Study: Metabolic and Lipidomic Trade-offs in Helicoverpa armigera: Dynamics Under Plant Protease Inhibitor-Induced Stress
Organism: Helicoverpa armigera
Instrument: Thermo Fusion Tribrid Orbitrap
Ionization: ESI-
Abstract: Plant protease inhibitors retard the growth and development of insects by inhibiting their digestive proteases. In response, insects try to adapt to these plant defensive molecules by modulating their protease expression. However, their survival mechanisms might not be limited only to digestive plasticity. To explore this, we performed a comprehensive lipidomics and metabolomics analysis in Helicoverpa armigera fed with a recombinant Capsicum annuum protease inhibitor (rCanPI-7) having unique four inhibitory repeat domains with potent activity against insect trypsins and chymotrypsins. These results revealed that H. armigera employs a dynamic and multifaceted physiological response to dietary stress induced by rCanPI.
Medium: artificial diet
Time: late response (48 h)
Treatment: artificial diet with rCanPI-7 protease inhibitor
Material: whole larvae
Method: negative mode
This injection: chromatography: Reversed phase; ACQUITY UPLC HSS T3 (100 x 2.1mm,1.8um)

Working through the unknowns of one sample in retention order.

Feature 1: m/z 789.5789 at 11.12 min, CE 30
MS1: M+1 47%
78.9589:54 [O3P-],81.0610:34,81.0640:13,122.9852:24,168.0431:475 [C4H11NO4P-]
729.5558:999 [C40H78N2O7P-]
ID: Probably SM 36:2;O3, C41H81N2O7P, as [M+HCOO]-. Estimated probability 0.83.

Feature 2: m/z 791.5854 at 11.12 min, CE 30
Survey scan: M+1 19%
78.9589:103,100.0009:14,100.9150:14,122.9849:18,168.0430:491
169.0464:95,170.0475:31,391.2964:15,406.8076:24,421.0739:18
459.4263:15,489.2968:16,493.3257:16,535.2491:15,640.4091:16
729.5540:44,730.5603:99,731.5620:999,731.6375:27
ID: A weak lead: SM 36:2;O3, C41H81N2O7P, [M+HCOO]-. What was isolated is the M+2 isotope of that ion. Estimated probability 0.70.

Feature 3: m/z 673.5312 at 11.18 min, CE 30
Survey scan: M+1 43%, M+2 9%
75.0245:9,78.9589:87 [O3P-],140.0117:372 [C2H7NO4P-],152.9955:41 [C3H6O5P-],178.8207:10
255.2334:109 [C16H31O2-],269.7845:11,277.1232:25,281.2486:41 [C18H33O2-],406.2013:12
673.5295:999 [C37H74N2O6P- (precursor)]
ID: A weak lead: PE-Cer 35:1;O2, C37H75N2O6P, [M-H]-. Estimated probability 0.66.

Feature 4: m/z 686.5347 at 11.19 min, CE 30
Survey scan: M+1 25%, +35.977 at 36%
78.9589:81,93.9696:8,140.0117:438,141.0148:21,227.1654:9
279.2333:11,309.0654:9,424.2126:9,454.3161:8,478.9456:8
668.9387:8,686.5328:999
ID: Probably PE-Cer 36:2;O2, C38H75N2O6P, as [M-H]-. What was isolated is the M+1 isotope of that ion. Estimated probability 0.75.

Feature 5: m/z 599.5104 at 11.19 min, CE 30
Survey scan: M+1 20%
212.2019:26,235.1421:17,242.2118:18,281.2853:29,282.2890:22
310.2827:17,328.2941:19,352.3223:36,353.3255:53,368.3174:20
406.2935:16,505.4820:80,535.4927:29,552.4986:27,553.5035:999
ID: Composition C35H68NO6-; not identified further. What was isolated is the M+1 isotope of that ion.

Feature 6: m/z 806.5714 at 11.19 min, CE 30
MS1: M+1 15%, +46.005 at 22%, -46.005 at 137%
77.9380:63,93.9960:70,255.2332:280 [C16H31O2-],256.2368:434,257.2389:269
258.2417:146,279.2329:927 [C18H31O2-],280.2365:999,281.2390:610,282.2417:323
303.6743:70,314.0732:77,609.7026:78,666.8429:77,746.5469:144 [C44H77NO6P-]
ID: Best ion formula, uncertain: C46H81NO8P-. Another ion of the same compound would help confirm this. Estimated probability 0.81.

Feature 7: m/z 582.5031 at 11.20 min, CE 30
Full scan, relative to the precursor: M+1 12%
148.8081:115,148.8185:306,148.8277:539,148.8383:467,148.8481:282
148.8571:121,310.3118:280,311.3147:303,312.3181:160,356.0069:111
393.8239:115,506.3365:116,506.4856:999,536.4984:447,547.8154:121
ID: Best ion formula, uncertain: C35H66NO5-. What was isolated is the M+2 isotope of that ion.

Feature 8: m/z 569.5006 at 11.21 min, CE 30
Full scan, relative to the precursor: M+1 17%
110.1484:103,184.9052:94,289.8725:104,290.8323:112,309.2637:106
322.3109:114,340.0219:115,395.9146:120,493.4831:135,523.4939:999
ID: Composition C34H66NO5-; not identified further. Class: Sphingolipids. What was isolated is the M+1 isotope of that ion. Estimated probability 0.95.

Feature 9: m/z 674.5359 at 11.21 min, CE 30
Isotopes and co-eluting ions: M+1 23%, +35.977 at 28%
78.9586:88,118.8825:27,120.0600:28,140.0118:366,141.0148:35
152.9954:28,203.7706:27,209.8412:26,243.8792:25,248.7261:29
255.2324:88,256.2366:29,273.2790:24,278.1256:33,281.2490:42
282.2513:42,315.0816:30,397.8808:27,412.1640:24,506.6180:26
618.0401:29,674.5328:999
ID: A weak lead: PE-Cer 35:1;O2, C37H75N2O6P, [M-H]-. What was isolated is the M+1 isotope of that ion. Estimated probability 0.68.

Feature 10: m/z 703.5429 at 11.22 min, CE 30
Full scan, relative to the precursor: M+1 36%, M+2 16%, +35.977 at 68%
78.1071:19,78.9590:175 [O3P-],104.8644:20,140.0117:850 [C2H7NO4P-],147.8266:23
241.2168:51 [C15H29O2-],242.2205:28,253.8699:24,254.9244:24,267.2332:42 [C17H31O2-]
268.2369:25,281.2484:124 [C18H33O2-],282.2519:67,300.8851:22,405.9436:24
405.9727:23,558.9708:25,560.3918:26,703.5403:999 [C38H76N2O7P- (precursor)]
ID: Best ion formula, uncertain: C38H76N2O7P-. Another ion of the same compound would help confirm this. Estimated probability 0.58.

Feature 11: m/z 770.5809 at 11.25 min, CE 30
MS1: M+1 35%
85.0035:157,89.0242:999 [C3H5O3-],101.0241:673 [C4H5O3-],110.9604:177,113.0240:430 [C5H5O3-]
119.0345:584 [C4H7O4-],179.0562:183 [C6H11O6-],184.9320:159,188.9487:185,235.8266:192
279.2330:531 [C18H31O2-],338.3426:259 [C22H44NO-],361.9250:179,363.2731:170 [C19H39O6-],532.5105:550 [C35H66NO2-]
544.5098:416 [C36H66NO2-],562.5214:999 [C36H68NO3-],724.5717:246 [C42H78NO8-]
ID: A weak lead: HexCer 36:2;O2, C42H79NO8, [M+HCOO]-. Estimated probability 0.65.

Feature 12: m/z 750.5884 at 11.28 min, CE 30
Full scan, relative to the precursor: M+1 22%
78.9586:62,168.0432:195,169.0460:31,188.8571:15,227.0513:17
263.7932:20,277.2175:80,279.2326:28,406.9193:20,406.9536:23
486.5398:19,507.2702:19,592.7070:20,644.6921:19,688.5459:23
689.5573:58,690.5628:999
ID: Composition C40H82N2O8P-; not identified further. What was isolated is the M+1 isotope of that ion.

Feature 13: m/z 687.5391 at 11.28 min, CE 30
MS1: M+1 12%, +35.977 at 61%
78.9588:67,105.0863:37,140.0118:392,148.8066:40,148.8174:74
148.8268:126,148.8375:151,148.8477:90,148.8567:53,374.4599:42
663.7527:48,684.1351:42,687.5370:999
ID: Likely inorganic or metal-containing ion. Estimated probability 0.80.

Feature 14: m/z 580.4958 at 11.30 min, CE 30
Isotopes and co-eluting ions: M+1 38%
84.0215:18,179.1437:64 [C12H19O-],181.1595:41 [C12H21O-],205.1598:311 [C14H21O-],210.1864:121 [C13H24NO-]
223.1705:131 [C14H23O2-],233.1911:39,282.2798:61 [C18H36NO-],283.2641:49 [C18H35O2-],284.2678:48
293.2851:47 [C20H37O-],295.2278:36,296.2316:32,308.2952:17,310.3116:683 [C20H40NO-]
311.2955:56 [C20H39O2-],336.3272:221 [C22H42NO-],350.3065:59 [C22H40NO2-],352.3227:95 [C22H42NO2-],502.4650:29
504.4790:999 [C33H62NO2-],534.4894:456 [C34H64NO3-]
ID: Best ion formula, uncertain: C35H66NO5-. Class: Fatty Acyls. Estimated probability 0.85.

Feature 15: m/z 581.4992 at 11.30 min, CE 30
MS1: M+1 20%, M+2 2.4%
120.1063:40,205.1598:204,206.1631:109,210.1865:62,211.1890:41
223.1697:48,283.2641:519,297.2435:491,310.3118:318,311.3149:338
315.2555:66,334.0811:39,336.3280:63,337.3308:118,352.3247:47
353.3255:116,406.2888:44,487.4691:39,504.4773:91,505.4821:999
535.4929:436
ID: Best ion formula, uncertain: C35H66NO5-. What was isolated is the M+1 isotope of that ion.
